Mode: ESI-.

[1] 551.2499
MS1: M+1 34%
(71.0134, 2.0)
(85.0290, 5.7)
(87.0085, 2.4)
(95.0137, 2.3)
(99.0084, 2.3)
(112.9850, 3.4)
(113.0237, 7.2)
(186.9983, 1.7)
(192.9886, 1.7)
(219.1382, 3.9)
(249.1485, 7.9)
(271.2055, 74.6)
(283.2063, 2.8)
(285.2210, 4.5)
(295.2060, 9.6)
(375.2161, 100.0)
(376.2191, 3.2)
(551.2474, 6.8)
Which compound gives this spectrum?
Mass differences fit C6H8O6 to 375.2161. No formula scored well. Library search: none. Elutes at 8.4 min. Energy setting: 35.

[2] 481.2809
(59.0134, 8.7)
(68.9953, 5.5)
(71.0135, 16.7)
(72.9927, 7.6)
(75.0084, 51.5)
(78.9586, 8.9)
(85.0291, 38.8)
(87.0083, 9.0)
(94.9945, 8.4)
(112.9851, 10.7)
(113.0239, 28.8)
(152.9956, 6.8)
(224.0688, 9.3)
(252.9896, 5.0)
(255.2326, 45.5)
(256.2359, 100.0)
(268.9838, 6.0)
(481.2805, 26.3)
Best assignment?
Composition C26H41O8-; not identified further. This scan alone may not settle the call. The spectrum may be mixed. Elutes at 9.0 min. Energy setting: 35.

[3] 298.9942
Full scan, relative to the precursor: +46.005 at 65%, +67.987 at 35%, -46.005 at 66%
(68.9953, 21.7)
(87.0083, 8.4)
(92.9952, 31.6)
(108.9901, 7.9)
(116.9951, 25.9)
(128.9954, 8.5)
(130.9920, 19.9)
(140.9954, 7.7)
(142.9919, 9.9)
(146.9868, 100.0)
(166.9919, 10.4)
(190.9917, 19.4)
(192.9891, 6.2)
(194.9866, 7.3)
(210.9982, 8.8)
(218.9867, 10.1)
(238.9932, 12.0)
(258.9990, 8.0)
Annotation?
No formula scored well. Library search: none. Elutes at 9.0 min. Energy setting: 35.

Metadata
Organism: Homo sapiens
Instrument: Thermo Orbitrap Fusion Lumos Tribrid
Study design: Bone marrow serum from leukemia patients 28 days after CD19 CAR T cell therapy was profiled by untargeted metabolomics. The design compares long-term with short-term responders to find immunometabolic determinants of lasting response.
Material: bone marrow serum
Clinical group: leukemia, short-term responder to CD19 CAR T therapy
Method: reversed-phase negative
Time: day 28 after CAR T infusion
Treatment: CD19 CAR T cell therapy
Dataset: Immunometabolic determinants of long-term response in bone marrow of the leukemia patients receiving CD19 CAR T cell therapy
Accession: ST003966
